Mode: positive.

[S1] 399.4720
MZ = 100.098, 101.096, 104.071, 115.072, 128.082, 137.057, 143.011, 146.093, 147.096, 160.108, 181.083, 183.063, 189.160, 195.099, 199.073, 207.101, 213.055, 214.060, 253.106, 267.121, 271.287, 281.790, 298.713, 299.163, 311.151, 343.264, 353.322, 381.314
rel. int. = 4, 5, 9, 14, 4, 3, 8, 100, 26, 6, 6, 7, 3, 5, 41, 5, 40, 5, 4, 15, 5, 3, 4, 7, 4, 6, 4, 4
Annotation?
By mass alone: 160.108 C6H14N3O2+, 146.093 C5H12N3O2+, 104.071 C4H10NO2+. No formula scored well. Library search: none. tR 10.6 min.

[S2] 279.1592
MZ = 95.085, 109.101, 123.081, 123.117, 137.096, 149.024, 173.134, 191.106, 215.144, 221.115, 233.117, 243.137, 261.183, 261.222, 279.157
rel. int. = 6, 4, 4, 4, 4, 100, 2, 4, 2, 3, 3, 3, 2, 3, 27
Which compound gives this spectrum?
Tentatively Dibutyl phthalate, CCCCOC(=O)c1ccccc1C(=O)OCCCC or a related isomer (C16H22O4, [M+H]+). Class: Benzene and substituted derivatives. tR 10.9 min.
Structure candidates for C16H22O4 [M+H]+, most likely first: Dibutyl phthalate, CCCCOC(=O)c1ccccc1C(=O)OCCCC: 0.50 | Diisobutyl phthalate, CC(C)COC(=O)c1ccccc1C(=O)OCC(C)C: 0.07 | MEHP, CCCCC(CC)COC(=O)c1ccccc1C(=O)O: 0.05 | not listed: 0.38

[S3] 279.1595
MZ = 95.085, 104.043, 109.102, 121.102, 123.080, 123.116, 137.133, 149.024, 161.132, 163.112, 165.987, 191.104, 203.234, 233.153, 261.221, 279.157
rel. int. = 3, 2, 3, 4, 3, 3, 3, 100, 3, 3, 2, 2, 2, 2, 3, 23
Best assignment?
Tentatively Dibutyl phthalate, CCCCOC(=O)c1ccccc1C(=O)OCCCC or a related isomer (C16H22O4, [M+H]+). Class: Benzene and substituted derivatives. tR 10.1 min.
Structure candidates for C16H22O4 [M+H]+, most likely first: Dibutyl phthalate, CCCCOC(=O)c1ccccc1C(=O)OCCCC: 0.51 | Diisobutyl phthalate, CC(C)COC(=O)c1ccccc1C(=O)OCC(C)C: 0.07 | MEHP, CCCCC(CC)COC(=O)c1ccccc1C(=O)O: 0.05 | not listed: 0.37

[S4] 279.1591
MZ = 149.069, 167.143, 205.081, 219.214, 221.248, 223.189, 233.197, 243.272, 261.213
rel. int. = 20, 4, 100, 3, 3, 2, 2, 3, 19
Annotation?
Ion formula C16H23O4+; adduct and structure open. A better scan would help confirm this. Much of the strong signal is not assigned to this ion. tR 10.6 min.

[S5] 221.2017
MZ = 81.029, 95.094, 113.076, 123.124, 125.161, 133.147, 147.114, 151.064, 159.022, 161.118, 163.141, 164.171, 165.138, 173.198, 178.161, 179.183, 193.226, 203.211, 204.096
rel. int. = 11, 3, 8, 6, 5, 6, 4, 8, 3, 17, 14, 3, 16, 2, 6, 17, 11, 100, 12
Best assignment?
Neutral losses: C4H8 to 165.138. No formula scored well. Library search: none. tR 10.2 min.

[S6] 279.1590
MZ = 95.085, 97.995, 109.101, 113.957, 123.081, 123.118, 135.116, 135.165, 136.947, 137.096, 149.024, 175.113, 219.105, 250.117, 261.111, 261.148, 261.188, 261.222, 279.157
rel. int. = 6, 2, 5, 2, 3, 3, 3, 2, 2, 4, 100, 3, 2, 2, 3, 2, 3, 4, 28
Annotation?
Tentatively Dibutyl phthalate, CCCCOC(=O)c1ccccc1C(=O)OCCCC or a related isomer (C16H22O4, [M+H]+). Class: Benzene and substituted derivatives. tR 10.7 min.
Structure candidates for C16H22O4 [M+H]+, most likely first: Dibutyl phthalate, CCCCOC(=O)c1ccccc1C(=O)OCCCC: 0.50 | Diisobutyl phthalate, CC(C)COC(=O)c1ccccc1C(=O)OCC(C)C: 0.07 | MEHP, CCCCC(CC)COC(=O)c1ccccc1C(=O)O: 0.05 | not listed: 0.38

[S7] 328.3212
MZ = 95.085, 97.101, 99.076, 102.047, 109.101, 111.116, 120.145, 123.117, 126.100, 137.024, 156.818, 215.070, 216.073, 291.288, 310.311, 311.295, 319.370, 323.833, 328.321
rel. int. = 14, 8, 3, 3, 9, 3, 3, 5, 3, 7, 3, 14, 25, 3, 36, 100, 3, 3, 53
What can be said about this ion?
Neutral losses: NH3 to 311.295, H2O to 310.311. Likely NAE 18:0, CCCCCCCCCCCCCCCCCC(=O)NCCO or a close isomer (C20H41NO2, [M+H]+). tR 10.9 min.
Structure candidates for C20H41NO2 [M+H]+, most likely first: NAE 18:0, CCCCCCCCCCCCCCCCCC(=O)NCCO: 0.71 | not listed: 0.29

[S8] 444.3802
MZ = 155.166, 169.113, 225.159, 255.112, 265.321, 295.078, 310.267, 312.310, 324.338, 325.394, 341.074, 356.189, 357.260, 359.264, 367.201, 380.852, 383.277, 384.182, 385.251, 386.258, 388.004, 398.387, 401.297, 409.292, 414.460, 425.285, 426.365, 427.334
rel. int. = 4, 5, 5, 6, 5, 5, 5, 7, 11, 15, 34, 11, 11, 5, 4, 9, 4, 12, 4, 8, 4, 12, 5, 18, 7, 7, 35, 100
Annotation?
Likely siloxane background ion. A better scan would help confirm this. tR 10.2 min.

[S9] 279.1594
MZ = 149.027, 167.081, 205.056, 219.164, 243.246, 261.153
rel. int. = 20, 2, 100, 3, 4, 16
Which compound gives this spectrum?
Ion formula C16H23O4+; adduct and structure open. A better scan would help confirm this. Much of the strong signal is not assigned to this ion. tR 9.8 min.

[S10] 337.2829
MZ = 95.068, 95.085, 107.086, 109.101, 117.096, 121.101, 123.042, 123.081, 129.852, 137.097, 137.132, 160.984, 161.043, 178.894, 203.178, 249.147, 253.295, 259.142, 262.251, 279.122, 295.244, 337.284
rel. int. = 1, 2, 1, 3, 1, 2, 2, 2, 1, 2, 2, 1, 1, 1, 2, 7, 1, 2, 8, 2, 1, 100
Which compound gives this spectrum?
Neutral losses: C2H5NO2 to 262.251. By mass alone: 137.097 C9H13O+, 123.081 C8H11O+, 121.101 C9H13+, 109.101 C8H13+, 107.086 C8H11+. No formula scored well. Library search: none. tR 9.8 min.

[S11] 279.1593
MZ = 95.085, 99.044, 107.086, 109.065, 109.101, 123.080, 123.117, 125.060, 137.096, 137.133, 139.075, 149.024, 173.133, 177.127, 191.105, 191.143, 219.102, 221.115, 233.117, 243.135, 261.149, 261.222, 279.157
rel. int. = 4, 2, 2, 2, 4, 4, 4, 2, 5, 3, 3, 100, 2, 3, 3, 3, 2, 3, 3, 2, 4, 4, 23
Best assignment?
C16H23O4+; most likely C16H22O4 as [M+H]+. No structure assigned. Class: Benzene and substituted derivatives. tR 10.2 min.
Structure candidates for C16H22O4 [M+H]+, most likely first: Dibutyl phthalate, CCCCOC(=O)c1ccccc1C(=O)OCCCC: 0.30 | Diisobutyl phthalate, CC(C)COC(=O)c1ccccc1C(=O)OCC(C)C: 0.07 | MEHP, CCCCC(CC)COC(=O)c1ccccc1C(=O)O: 0.05 | not listed: 0.58

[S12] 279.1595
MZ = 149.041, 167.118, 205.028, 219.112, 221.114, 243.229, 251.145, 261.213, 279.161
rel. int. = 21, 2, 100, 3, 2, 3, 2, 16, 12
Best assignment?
Ion formula C16H23O4+; adduct and structure open. A better scan would help confirm this. Much of the strong signal is not assigned to this ion. tR 10.1 min.

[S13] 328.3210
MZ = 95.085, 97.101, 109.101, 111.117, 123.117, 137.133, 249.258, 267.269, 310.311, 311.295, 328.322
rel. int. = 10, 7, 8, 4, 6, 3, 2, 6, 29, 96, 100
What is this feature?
Neutral losses: NH3 to 311.295, H2O to 310.311. Likely NAE 18:0, CCCCCCCCCCCCCCCCCC(=O)NCCO or a close isomer (C20H41NO2, [M+H]+). Class: Organonitrogen compounds. tR 10.7 min.
Structure candidates for C20H41NO2 [M+H]+, most likely first: NAE 18:0, CCCCCCCCCCCCCCCCCC(=O)NCCO: 0.70 | not listed: 0.30

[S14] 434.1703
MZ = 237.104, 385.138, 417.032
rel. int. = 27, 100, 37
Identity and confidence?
Likely Lubeluzole, CN(c1nc2ccccc2s1)C1CCN(CC(O)COc2ccc(F)c(F)c2)CC1 (C22H25F2N3O2S, [M+H]+). A better scan would help confirm this. tR 10.0 min.
Structure candidates for C22H25F2N3O2S [M+H]+, most likely first: Lubeluzole, CN(c1nc2ccccc2s1)C1CCN(CC(O)COc2ccc(F)c(F)c2)CC1: 0.71 | not listed: 0.29

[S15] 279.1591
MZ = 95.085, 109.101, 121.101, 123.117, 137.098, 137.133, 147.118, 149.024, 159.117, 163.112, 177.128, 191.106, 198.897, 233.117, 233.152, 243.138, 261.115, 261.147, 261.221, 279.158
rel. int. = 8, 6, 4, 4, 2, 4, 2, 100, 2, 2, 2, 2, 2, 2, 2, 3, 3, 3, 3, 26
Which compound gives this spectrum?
C16H23O4+; most likely C16H22O4 as [M+H]+. No structure assigned. Class: Benzene and substituted derivatives. tR 10.6 min.
Structure candidates for C16H22O4 [M+H]+, most likely first: Dibutyl phthalate, CCCCOC(=O)c1ccccc1C(=O)OCCCC: 0.30 | Diisobutyl phthalate, CC(C)COC(=O)c1ccccc1C(=O)OCC(C)C: 0.07 | MEHP, CCCCC(CC)COC(=O)c1ccccc1C(=O)O: 0.05 | not listed: 0.58

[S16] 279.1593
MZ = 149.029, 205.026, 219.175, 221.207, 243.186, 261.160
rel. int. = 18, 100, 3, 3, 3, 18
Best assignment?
Ion formula C16H23O4+; adduct and structure open. A better scan would help confirm this. Much of the strong signal is not assigned to this ion. tR 10.3 min.

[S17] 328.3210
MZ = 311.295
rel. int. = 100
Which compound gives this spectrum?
Neutral losses: NH3 to 311.295. Ion formula C20H42NO2+; adduct and structure open. A better scan would help confirm this. tR 10.7 min.

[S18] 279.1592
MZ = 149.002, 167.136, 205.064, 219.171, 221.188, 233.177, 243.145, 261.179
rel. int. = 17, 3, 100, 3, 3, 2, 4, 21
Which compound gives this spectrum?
Ion formula C16H23O4+; adduct and structure open. A better scan would help confirm this. Much of the strong signal is not assigned to this ion. tR 10.4 min.

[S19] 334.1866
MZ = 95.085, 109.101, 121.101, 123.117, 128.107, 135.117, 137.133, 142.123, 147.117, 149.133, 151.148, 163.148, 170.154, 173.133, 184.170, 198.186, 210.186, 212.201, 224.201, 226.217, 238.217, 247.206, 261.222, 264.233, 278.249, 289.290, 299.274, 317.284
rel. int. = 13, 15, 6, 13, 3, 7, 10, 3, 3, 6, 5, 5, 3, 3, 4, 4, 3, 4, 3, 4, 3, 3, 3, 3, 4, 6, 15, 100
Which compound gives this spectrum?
By mass alone: 137.133 C10H17+, 135.117 C10H15+, 123.117 C9H15+, 121.101 C9H13+, 109.101 C8H13+, 95.085 C7H11+. No formula scored well. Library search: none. tR 10.4 min.

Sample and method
Sample origin: Homo sapiens
MS platform: LTQ Velos ETD
Sample metadata: method: LC-MS/MS lipidomics, positive mode; clinical group: reference population, no known metabolic disease; material: cerebrospinal fluid
Title: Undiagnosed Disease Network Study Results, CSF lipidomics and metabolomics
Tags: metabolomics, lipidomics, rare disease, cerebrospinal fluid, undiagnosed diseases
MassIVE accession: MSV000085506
